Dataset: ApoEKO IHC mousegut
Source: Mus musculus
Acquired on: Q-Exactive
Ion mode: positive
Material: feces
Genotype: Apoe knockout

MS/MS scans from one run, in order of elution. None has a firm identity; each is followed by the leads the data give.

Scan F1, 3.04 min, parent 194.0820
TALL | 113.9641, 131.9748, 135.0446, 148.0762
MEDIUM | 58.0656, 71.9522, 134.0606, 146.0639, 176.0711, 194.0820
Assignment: Neutral losses: H2O to 176.0711, CH2O2 to 148.0762, C2H4O2 to 134.0606. Best ion formula, uncertain: C10H12NO3+.

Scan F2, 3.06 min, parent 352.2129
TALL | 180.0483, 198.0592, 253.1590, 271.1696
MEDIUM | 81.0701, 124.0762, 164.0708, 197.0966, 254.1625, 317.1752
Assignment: Neutral losses: H2O + NH3 to 317.1752. Best ion formula, uncertain: C19H30NO5+. (p = 0.56)

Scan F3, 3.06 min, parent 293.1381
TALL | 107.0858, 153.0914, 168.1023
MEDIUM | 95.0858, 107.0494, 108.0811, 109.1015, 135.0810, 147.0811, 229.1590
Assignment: Neutral losses: C6H10O4 to 147.0811. Best ion formula, uncertain: C16H21O5+. (p = 0.72)

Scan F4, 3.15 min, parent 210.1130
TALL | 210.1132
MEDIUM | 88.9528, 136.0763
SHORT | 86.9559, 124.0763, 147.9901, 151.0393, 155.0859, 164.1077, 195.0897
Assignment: Neutral losses: CH2O2 to 164.1077, C3H9N to 151.0393. Likely formula C11H15NO3 ([M+H]+, ion C11H16NO3+). (p = 0.75).
Chance of each structure for C11H15NO3 [M+H]+: p-Lactophenetide, CCOc1ccc(NC(=O)C(C)O)cc1 0.10; CN1C(=O)C2(C)C3CCC(O3)C2(C)C1=O 0.04; not listed 0.86

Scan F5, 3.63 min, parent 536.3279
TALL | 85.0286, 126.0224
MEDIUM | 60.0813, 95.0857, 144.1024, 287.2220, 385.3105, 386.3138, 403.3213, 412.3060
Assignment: By mass alone: 144.1024 C7H14NO2+, 95.0857 C7H11+, 85.0286 C4H5O2+, 60.0813 C3H10N+. Formula: undetermined. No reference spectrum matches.

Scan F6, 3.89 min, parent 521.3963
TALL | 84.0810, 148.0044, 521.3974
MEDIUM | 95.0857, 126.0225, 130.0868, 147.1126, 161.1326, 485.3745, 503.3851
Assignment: Neutral losses: H2O to 503.3851, 2 H2O to 485.3745. Likely Lys-CDCA, CC(CCC(=O)NC(CCCCN)C(=O)O)C1CCC2C3C(O)CC4CC(O)CCC4(C)C3CCC12C or a close isomer (C30H52N2O5, [M+H]+). (p = 0.75)

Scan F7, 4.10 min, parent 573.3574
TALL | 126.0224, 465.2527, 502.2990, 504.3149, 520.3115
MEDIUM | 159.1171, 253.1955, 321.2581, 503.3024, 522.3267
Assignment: Likely formula C29H49NO7S ([M+NH4]+, ion C29H53N2O7S+). (p = 0.90)

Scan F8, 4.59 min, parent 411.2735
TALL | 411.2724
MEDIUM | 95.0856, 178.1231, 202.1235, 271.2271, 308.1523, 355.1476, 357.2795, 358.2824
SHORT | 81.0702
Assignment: By mass alone: 95.0856 C7H11+, 81.0702 C6H9+. Formula: undetermined. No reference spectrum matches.

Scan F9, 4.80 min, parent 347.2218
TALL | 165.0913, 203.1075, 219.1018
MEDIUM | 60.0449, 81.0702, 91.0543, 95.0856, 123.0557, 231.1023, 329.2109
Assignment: Neutral losses: H2O to 329.2109. Likely formula C21H30O4 ([M+H]+, ion C21H31O4+). (p = 0.90).
Chance of each structure for C21H30O4 [M+H]+: 7'-carboxy-alpha-tocotrienol, CC(=CCCC1(C)CCc2c(C)c(O)c(C)c(C)c2O1)CCC(=O)O 0.34; CC(=O)Oc1c(C)c(C)c2c(c1C)CCC(C)(CCCC1(C)CO1)O2 0.07; CCOC(=O)C(C)=CCCC1(C)CCc2c(C)c(O)c(C)c(C)c2O1 0.05; not listed 0.54

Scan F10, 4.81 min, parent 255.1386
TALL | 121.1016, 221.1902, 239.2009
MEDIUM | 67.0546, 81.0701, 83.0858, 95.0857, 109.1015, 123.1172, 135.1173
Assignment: Best ion formula, uncertain: C17H19O2+. The call may need more than this one scan. (p = 0.54)

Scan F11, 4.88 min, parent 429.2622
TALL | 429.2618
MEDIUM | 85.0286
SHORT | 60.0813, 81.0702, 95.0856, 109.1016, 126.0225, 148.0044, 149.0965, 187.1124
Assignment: Likely formula C24H38O5 ([M+Na]+, ion C24H38NaO5+). This ion alone may not settle the call. (p = 0.87)

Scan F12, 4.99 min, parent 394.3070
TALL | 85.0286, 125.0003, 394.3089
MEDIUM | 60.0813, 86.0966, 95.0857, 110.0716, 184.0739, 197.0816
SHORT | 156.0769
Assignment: By mass alone: 156.0769 C6H10N3O2+, 110.0716 C5H8N3+, 95.0857 C7H11+, 86.0966 C5H12N+, 85.0286 C4H5O2+, 60.0813 C3H10N+. Formula: undetermined. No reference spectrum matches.

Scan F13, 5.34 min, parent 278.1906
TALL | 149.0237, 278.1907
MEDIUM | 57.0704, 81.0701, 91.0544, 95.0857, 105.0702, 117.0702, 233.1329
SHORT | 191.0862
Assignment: Neutral losses: C2H7N to 233.1329. The ion is C20H24N+. (p = 1.00)

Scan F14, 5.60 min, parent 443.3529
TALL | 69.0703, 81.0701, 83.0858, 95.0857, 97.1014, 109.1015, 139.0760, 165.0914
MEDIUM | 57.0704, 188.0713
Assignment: The ion is C29H47O3+. A better scan would help confirm this. (p = 0.97)

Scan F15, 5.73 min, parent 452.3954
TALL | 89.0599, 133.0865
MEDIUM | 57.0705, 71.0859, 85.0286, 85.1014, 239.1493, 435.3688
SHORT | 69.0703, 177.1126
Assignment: Neutral losses: NH3 to 435.3688. Tentatively CCCCCCCCCCCCCCOCCOCCOCCOCCOCCO or a related isomer (C24H50O6, [M+NH4]+). Class: Organooxygen compounds. (p = 0.53).
Chance of each structure for C24H50O6 [M+NH4]+: CCCCCCCCCCCCCCOCCOCCOCCOCCOCCO 0.53; not listed 0.47
